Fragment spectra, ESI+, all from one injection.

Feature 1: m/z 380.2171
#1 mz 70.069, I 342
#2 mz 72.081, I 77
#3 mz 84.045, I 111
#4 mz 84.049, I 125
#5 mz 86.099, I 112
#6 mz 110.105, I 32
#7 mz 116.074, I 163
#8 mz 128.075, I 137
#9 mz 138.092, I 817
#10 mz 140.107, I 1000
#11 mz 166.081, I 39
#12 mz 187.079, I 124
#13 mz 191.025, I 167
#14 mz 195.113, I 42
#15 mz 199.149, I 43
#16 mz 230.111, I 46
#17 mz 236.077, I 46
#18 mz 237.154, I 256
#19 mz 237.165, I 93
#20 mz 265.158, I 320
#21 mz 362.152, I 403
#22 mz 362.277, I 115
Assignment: Fragments with one fitting formula: 84.045 C4H6NO+, 72.081 C4H10N+. tR 972 s.

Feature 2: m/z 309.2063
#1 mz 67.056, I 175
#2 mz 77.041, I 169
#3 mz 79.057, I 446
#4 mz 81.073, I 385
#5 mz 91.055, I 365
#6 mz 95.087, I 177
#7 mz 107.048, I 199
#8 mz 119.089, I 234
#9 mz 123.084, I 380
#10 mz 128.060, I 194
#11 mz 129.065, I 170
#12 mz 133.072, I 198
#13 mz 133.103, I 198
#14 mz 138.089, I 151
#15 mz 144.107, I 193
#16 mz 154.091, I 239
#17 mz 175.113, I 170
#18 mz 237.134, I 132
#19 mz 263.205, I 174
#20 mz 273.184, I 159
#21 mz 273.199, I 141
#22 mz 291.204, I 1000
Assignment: Tentative composition C18H29O4+. Much of the strong signal is not assigned to this ion. tR 973 s.

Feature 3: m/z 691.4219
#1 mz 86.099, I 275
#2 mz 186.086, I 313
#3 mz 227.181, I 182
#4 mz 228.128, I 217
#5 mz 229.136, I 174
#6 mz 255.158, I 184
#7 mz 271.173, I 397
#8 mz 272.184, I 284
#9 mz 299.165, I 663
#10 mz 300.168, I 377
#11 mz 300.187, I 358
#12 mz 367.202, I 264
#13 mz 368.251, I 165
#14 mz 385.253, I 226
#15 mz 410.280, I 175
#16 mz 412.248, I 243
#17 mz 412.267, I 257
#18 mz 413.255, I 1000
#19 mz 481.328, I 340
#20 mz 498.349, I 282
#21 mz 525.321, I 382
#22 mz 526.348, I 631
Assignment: C34H56N7O8+; most likely C34H55N7O8 as [M+H]+. No structure assigned. What was isolated is the M+1 isotope of that ion. (p = 0.73). tR 974 s.

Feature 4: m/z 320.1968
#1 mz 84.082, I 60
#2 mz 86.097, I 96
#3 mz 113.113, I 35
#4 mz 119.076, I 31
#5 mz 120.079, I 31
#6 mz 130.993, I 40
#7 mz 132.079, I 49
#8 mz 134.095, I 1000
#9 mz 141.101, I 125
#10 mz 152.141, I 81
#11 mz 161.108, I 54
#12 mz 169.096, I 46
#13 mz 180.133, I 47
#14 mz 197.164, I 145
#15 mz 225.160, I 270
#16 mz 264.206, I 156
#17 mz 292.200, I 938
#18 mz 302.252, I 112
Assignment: Fragments with one fitting formula: 86.097 C5H12N+, 84.082 C5H10N+. tR 974 s.

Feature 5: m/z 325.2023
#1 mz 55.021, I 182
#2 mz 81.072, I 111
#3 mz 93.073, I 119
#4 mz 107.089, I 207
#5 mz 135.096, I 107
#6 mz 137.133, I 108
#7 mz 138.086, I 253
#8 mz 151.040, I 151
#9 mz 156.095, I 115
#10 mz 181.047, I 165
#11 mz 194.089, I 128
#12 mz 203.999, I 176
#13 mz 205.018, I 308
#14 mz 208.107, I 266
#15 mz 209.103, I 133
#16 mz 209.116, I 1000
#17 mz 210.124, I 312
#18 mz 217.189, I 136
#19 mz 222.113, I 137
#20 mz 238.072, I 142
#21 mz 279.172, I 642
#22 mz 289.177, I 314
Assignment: Fragments with one fitting formula: 137.133 C10H17+. tR 974 s.

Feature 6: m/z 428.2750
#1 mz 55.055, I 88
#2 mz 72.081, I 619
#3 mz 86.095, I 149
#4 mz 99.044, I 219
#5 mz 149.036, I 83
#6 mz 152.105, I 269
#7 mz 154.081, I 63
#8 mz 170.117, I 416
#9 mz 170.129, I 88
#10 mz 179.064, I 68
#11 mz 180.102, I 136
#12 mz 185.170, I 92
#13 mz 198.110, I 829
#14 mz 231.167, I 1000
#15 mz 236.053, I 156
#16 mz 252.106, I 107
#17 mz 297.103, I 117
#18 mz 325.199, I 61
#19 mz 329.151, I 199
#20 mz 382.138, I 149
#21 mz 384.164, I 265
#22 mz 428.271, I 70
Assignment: Fragments with one fitting formula: 72.081 C4H10N+, 55.055 C4H7+. tR 975 s.

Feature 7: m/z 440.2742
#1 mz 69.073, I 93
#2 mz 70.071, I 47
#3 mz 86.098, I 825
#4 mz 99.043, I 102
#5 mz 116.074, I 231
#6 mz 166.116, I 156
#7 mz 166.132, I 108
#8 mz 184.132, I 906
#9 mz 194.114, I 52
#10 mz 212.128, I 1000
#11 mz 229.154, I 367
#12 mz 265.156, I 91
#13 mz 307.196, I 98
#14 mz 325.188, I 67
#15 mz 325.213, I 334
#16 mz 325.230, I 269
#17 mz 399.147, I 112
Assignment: Tentative composition C22H38N3O6+. (p = 0.81). tR 975 s.
Annotated peaks: 325.230 = C21H29N2O+ loss of CH9NO5; 325.213 = C17H29N2O4+ loss of C5H9NO2; 265.156 = C14H21N2O3+ loss of C8H17NO3; 229.154 = C11H21N2O3+; 212.128 = C11H18NO3+; 194.114 = C6H16N3O4+; 184.132 = C10H18NO2+; 99.043 = C5H7O2+

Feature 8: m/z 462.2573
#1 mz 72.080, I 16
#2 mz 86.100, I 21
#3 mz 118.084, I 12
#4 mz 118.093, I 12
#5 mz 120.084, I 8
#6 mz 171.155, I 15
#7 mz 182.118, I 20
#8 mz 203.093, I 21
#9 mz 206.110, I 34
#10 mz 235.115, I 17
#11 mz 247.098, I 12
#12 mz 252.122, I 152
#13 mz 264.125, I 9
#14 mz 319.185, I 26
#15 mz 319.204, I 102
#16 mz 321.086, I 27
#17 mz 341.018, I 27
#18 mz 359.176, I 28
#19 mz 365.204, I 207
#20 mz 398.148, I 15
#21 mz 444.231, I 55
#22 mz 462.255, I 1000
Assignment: C22H37N3NaO6+; most likely C22H37N3O6 as [M+Na]+. No structure assigned. This ion alone may not settle the call. (p = 0.75). tR 975 s.
Annotated peaks: 462.255 = C22H37N3NaO6+ precursor; 365.204 = C17H30N2NaO5+ loss of C5H7NO; 264.125 = C14H18NO4+ loss of C8H19N2NaO2; 247.098 = C14H15O4+; 206.110 = C16H14+•; 203.093 = C9H15O5+; 182.118 = C10H16NO2+; 72.080 = C4H10N+

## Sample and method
Source given for the study: vinegar
Instrument: Agilent 5977B,  TripleTOF5600
Material: commercial vinegar
Project: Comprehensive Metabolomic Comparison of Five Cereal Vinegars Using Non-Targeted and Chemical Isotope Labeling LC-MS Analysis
